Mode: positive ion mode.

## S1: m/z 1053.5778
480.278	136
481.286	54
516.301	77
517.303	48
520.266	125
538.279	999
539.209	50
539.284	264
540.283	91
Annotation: Ion formula C52H90N2NaO14S2+; adduct and structure open. Some main peaks are unassigned, so the spectrum may be mixed. Eluted at 4.4 min.

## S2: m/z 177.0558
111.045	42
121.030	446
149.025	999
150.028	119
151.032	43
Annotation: Best ion formula, uncertain: C10H9O3+. A better scan would help confirm this. Some main peaks are unassigned, so the spectrum may be mixed. Eluted at 4.9 min.

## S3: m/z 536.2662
147.973	87
148.006	999	C4H6NO3S+
150.005	78
199.150	102	C12H23S+
229.161	86	C13H25OS+
231.037	72
375.247	72	C21H36NaO4+ (loss of C5H7NO3S)
411.247	135	C24H36NaO4+ (loss of C2H7NO3S)
412.264	86
462.278	80
482.221	96
483.225	78
500.241	81
536.265	86	C26H43NNaO7S+ (precursor)
Annotation: Best ion formula, uncertain: C26H43NNaO7S+. Likely class: Steroids and steroid derivatives. Confidence 0.80. Eluted at 4.2 min.

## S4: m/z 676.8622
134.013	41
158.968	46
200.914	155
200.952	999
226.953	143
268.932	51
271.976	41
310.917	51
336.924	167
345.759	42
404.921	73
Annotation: Likely inorganic or metal-containing ion. Confidence 0.80. Eluted at 8.9 min.

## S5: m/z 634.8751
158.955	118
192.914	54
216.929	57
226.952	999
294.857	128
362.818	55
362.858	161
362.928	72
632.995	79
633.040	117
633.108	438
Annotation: Likely inorganic or metal-containing ion. A better scan would help confirm this. Confidence 0.78. Eluted at 8.6 min.

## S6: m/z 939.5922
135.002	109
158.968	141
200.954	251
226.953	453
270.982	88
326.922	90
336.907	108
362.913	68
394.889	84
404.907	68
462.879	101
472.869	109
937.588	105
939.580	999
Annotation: Best ion formula, uncertain: C51H88O13P+. A better scan would help confirm this. Eluted at 8.6 min.

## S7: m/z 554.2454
163.971	13
181.982	16
199.992	35
218.000	25
500.208	19
508.225	12
518.190	35
518.230	38	C29H32N3O6+ (loss of 2 H2O)
519.234	13
536.093	16
536.235	180	C29H34N3O7+ (loss of H2O)
537.238	55
538.225	18
554.245	999	C29H36N3O8+ (precursor)
Annotation: Best ion formula, uncertain: C29H36N3O8+. A better scan would help confirm this. Confidence 0.74. Eluted at 4.3 min.

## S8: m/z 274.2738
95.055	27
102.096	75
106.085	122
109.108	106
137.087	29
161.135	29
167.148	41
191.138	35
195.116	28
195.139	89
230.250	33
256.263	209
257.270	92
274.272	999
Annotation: Likely formula C16H35NO2 ([M+H]+, ion C16H36NO2+). Eluted at 4.8 min.

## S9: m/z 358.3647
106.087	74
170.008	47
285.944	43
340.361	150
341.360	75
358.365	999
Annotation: Ion formula C22H48NO2+; adduct and structure open. A better scan would help confirm this. Eluted at 6.1 min.

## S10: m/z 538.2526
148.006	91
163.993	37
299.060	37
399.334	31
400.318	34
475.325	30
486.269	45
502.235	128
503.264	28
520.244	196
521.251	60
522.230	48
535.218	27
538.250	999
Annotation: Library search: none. No formula scored well. Precursor loses H2O to 520.244, 2 H2O to 502.235. Eluted at 4.8 min.

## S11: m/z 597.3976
135.120	129
141.018	404	C6H5O4+
149.132	122	C11H17+
189.166	255
201.173	177
203.181	308	C15H23+
215.180	281	C16H23+
241.198	170
255.217	357
285.245	154	C17H33O3+
367.334	999	C27H43+
368.319	320
368.344	206
383.330	128	C27H43O+
Annotation: Best ion formula, uncertain: C33H57O9+. Confidence 0.56. Eluted at 5.7 min.

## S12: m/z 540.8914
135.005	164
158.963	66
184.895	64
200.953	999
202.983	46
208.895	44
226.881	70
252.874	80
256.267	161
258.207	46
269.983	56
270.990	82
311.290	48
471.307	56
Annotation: Likely inorganic or metal-containing ion. Confidence 0.80. Eluted at 8.9 min.

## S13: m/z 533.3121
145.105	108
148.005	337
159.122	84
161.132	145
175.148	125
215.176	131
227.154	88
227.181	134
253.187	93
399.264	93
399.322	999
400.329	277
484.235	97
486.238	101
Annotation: Ion formula C27H49O8S+; adduct and structure open. A better scan would help confirm this. Some main peaks are unassigned, so the spectrum may be mixed. Eluted at 4.9 min.

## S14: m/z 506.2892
147.966	123	CH3NNaO4S+
148.006	999	C4H6NO3S+
488.281	308	C26H43NNaO4S+ (loss of H2O)
489.275	148
Annotation: Tentatively Taurolithocholic acid, CC(CCC(=O)NCCS(=O)(=O)O)C1CCC2C3CCC4CC(O)CCC4(C)C3CCC12C or a related isomer (C26H45NO5S, [M+Na]+). A better scan would help confirm this. Confidence 0.55. Eluted at 5.3 min.

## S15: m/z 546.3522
104.111	425
123.115	40
146.985	242	C4H4O4P+
184.075	46	C12H10NO+
341.304	259	C21H41O3+
342.310	85
487.277	999	C23H45NaO7P+ (loss of C3H9N)
488.226	43
488.281	225
489.296	51	C23H47NaO7P+ (loss of C3H7N)
544.256	87
Annotation: A weak lead: LPC 18:0, C26H54NO7P, [M+Na]+. Confidence 0.53. Eluted at 6.4 min.

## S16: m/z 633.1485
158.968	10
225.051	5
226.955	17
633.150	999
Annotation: Likely siloxane background ion. A better scan would help confirm this. Confidence 0.93. Eluted at 8.1 min.

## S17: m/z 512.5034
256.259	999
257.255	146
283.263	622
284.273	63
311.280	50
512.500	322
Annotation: Ion formula C32H66NO3+; adduct and structure open. A better scan would help confirm this. Some main peaks are unassigned, so the spectrum may be mixed. Eluted at 7.6 min.

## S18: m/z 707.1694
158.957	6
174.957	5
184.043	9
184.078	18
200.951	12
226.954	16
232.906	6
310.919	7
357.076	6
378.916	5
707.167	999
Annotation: Likely siloxane background ion. A better scan would help confirm this. Confidence 0.93. Eluted at 8.6 min.

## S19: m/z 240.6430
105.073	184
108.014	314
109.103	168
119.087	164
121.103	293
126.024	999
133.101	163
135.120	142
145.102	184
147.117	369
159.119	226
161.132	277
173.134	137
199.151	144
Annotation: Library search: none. No formula scored well. Eluted at 4.4 min.

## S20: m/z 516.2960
126.023	882	C2H8NO3S+
145.103	266	C8H17S+
159.115	334	C12H15+
161.136	256	C9H21S+
177.129	251	C9H21OS+
185.134	294	C11H21S+
199.150	343	C12H23S+
208.062	327
213.164	255	C16H21+
227.145	371	C13H23OS+
319.241	611	C24H31+ (loss of C2H15NO7S)
337.248	999
355.270	371
462.254	444	C22H40NO7S+ (loss of C4H6)
Annotation: Tentatively taurohyocholic acid, CC(CCC(=O)NCCS(=O)(=O)O)C1CCC2C3C(O)C(O)C4CC(O)CCC4(C)C3CCC12C or a related isomer (C26H45NO7S, [M+H]+). Likely class: Steroids and steroid derivatives. Confidence 0.63. Eluted at 3.9 min.
Possible structures for C26H45NO7S [M+H]+ (probability): taurohyocholic acid, CC(CCC(=O)NCCS(=O)(=O)O)C1CCC2C3C(O)C(O)C4CC(O)CCC4(C)C3CCC12C, p=0.31 | CC(CCC(=O)NCCS(=O)(=O)O)C1CCC2C3(O)CCC4CC(O)CCC4(C)C3CC(O)C12C, p=0.07 | CC(CCC(=O)NCCS(=O)(=O)O)C1CCC2C3C(O)CC4CC(O)CCC4(C)C3(O)CCC12C, p=0.04 | none of these, p=0.58

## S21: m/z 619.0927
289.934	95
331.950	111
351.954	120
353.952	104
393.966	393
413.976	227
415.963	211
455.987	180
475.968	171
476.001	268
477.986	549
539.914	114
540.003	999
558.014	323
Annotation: Likely inorganic or metal-containing ion. Confidence 0.80. Eluted at 7.8 min.

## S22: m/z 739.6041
135.006	120
145.071	51
184.067	86
200.951	58
226.960	57
334.851	60
342.865	52
381.237	72
381.293	999	C21H42NaO4+
382.214	50
382.236	72
382.292	152
Annotation: Ion formula C42H84NaO8+; adduct and structure open. A better scan would help confirm this. Confidence 0.94. Eluted at 7.7 min.

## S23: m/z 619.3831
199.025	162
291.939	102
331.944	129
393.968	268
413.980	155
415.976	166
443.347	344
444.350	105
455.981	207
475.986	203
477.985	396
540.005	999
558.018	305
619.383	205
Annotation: Ion formula C35H55O9+; adduct and structure open. A better scan would help confirm this. Some main peaks are unassigned, so the spectrum may be mixed. Eluted at 5.7 min.

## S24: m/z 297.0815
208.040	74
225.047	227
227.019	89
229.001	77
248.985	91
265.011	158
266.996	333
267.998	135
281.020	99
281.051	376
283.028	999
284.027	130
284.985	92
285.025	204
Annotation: Likely siloxane background ion. A better scan would help confirm this. Confidence 0.93. Eluted at 5.7 min.

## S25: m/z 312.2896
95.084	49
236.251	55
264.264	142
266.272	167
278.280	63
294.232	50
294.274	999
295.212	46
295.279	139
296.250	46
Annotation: Ion formula C19H38NO2+; adduct and structure open. A better scan would help confirm this. Some main peaks are unassigned, so the spectrum may be mixed. Eluted at 5.3 min.

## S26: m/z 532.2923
126.024	941
197.135	441	C12H21S+
199.148	264	C15H19+
213.164	275	C16H21+
215.144	184
224.057	226
227.145	180
253.193	359	C19H25+
307.240	470	C23H31+
335.236	533	C24H31O+ (loss of C2H15NO7S)
336.233	198
460.256	369
478.260	999	C26H40NO5S+ (loss of 3 H2O)
479.267	285	C23H43O8S+ (loss of C3H3N)
Annotation: Likely formula C26H45NO8S ([M+H]+, ion C26H46NO8S+). Likely class: Steroids and steroid derivatives. Confidence 0.88. Eluted at 4.0 min.
Possible structures for C26H45NO8S [M+H]+ (probability): CC(CC(O)C(=O)NCCS(=O)(=O)O)C1CCC2C3C(O)CC4CC(O)CCC4(C)C3CC(O)C12C, p=0.45 | CC(CC(O)C(=O)NCCS(=O)(=O)O)C1CC(O)C2C3C(O)CC4CC(O)CCC4(C)C3CCC12C, p=0.07 | none of these, p=0.48

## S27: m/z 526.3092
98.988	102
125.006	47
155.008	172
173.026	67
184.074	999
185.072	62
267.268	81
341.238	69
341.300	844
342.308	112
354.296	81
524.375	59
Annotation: Best ion formula, uncertain: C24H49NO9P+. A better scan would help confirm this. Eluted at 6.5 min.

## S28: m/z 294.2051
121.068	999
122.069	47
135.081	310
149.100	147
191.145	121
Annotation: Ion formula C17H28NO3+; adduct and structure open. A better scan would help confirm this. Some main peaks are unassigned, so the spectrum may be mixed. Eluted at 4.5 min.

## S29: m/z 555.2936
126.024	90
147.122	92
201.167	113	C12H25S+
215.178	135
236.060	93
321.255	185
457.249	108
457.325	999	C27H46NaO4+ (loss of H2O4S)
458.326	235
475.317	227
475.343	224	C27H48NaO5+ (loss of SO3)
476.331	163
504.316	178
520.312	214
Annotation: Likely formula C27H48O8S ([M+Na]+, ion C27H48NaO8S+). A better scan would help confirm this. Confidence 0.71. Eluted at 5.0 min.

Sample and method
Source given for the study: animalia
MS platform: maXis
Preparation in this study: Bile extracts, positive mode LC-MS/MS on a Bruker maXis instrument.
Method: positive mode LC-MS/MS, maXis
Material: bile
Dataset: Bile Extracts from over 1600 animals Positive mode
Keywords: Bile Acids, Animals, Bile Salts
MassIVE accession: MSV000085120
